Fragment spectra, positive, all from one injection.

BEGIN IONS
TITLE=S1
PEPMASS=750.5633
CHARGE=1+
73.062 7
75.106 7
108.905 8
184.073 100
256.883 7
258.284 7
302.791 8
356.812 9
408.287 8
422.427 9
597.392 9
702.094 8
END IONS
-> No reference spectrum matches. Ranked ion formulas (unconfirmed): C40H81NO9P+ 0.29. tR 554 s. Energy setting: 30.

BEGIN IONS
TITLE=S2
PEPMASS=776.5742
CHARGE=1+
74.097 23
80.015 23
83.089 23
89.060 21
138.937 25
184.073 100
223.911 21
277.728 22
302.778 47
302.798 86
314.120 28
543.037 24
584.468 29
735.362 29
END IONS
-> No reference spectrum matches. Formula: undetermined. tR 543 s. Energy setting: 30.

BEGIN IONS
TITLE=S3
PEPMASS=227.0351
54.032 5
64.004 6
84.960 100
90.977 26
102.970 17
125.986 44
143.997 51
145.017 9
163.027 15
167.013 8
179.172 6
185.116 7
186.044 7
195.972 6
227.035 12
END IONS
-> Likely inorganic or metal-containing ion. The spectrum may be mixed. tR 552 s. Energy setting: 30.

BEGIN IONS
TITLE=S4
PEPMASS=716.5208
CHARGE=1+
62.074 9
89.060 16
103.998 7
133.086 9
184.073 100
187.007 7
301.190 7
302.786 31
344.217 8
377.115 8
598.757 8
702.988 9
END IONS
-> Ion formula probably C39H75NO8P+. tR 542 s. Energy setting: 30.
Annotated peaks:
- 103.998 C2H2NO4+
- 184.073 C5H15NO4P+

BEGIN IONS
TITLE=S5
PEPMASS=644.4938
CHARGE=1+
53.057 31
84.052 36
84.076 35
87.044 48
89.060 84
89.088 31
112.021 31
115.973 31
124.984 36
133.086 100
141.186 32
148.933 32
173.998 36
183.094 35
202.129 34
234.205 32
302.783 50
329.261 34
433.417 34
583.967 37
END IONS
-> Likely formula C32H66O11 ([M+NH4]+, ion C32H70NO11+). Some main peaks are unassigned, so the spectrum may be mixed. tR 543 s. Energy setting: 30.

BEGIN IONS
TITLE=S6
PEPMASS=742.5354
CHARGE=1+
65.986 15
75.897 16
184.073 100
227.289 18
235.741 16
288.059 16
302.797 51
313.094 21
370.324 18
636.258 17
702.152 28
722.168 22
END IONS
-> Ion formula probably C41H77NO8P+. This scan alone may not settle the call. tR 552 s. Energy setting: 30.

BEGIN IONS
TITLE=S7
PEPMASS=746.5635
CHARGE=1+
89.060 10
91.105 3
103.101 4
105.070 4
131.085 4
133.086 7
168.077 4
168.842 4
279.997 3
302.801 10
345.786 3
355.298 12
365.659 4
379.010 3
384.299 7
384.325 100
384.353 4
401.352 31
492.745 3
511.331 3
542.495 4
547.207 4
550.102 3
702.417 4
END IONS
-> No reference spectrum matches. Formula: undetermined. The spectrum may be mixed. tR 545 s. Energy setting: 30.

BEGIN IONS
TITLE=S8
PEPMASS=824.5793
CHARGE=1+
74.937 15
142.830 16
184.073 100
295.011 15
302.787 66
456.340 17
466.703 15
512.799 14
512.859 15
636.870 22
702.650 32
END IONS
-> Tentatively the lipid PC 38:5;O (C46H82NO9P, [M+H]+). Some main peaks are unassigned, so the spectrum may be mixed. tR 551 s. Energy setting: 30.

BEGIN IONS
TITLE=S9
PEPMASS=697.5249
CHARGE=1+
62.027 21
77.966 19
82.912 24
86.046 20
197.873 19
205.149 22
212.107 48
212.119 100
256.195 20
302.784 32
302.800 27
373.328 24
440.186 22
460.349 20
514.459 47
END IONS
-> Composition C37H75N2NaO6P+; not identified further. Another ion of the same compound would help confirm this. tR 547 s. Energy setting: 30.

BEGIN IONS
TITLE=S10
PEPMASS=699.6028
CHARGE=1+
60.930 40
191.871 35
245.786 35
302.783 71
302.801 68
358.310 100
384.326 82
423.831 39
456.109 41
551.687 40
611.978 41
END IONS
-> Likely inorganic or metal-containing ion. tR 548 s. Energy setting: 30.

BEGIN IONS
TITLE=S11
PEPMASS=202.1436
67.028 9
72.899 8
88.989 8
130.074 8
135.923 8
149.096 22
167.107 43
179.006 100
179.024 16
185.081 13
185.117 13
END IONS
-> Ion formula probably C10H20NO3+. The call may need more than this one scan. tR 554 s. Energy setting: 30.

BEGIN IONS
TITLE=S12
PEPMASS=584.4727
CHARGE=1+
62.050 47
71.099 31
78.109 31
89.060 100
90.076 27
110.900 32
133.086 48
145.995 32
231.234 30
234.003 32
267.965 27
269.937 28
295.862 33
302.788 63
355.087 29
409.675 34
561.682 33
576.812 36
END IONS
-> Ion formula probably C30H66NO9+. Some main peaks are unassigned, so the spectrum may be mixed. tR 551 s. Energy setting: 30.

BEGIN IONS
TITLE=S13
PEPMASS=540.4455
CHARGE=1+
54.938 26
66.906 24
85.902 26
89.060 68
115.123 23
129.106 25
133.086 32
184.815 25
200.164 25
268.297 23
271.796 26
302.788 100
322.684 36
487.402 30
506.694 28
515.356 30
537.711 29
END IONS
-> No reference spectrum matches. Formula: undetermined. tR 553 s. Energy setting: 30.

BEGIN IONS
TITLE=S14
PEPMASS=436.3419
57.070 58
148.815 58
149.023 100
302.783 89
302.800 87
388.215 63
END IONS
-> Tentatively Diisononyl phthalate, CC(C)CCCCCCOC(=O)c1ccccc1C(=O)OCCCCCCC(C)C or a related isomer (C26H42O4, [M+NH4]+). Some main peaks are unassigned, so the spectrum may be mixed. tR 551 s. Energy setting: 30.

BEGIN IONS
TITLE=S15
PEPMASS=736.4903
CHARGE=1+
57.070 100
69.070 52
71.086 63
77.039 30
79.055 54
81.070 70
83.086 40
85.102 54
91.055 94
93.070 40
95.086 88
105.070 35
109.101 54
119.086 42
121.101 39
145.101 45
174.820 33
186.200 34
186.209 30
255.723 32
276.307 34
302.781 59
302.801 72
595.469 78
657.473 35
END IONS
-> Likely formula C41H67O8P ([M+NH4]+, ion C41H71NO8P+). Class: Glycerophospholipids. tR 553 s. Energy setting: 30.
Annotated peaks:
- 57.070 C4H9+
- 69.070 C5H9+
- 71.086 C5H11+
- 77.039 C6H5+
- 79.055 C6H7+
- 81.070 C6H9+
- 83.086 C6H11+
- 85.102 C6H13+
- 91.055 C7H7+
- 93.070 C7H9+
- 95.086 C7H11+
- 105.070 C8H9+
- 109.101 C8H13+
- 119.086 C9H11+
- 121.101 C9H13+
- 145.101 C11H13+

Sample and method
Acquired on: Thermo Q Exactive HF-X Orbitrap
Run type: pooled QC
Method: data-dependent MS2, positive mode
Sample metadata: chromatography: Reversed phase; Thermo Accucore C30 (150 x 2.1mm,2.6um); material: Hep3B Cells
Data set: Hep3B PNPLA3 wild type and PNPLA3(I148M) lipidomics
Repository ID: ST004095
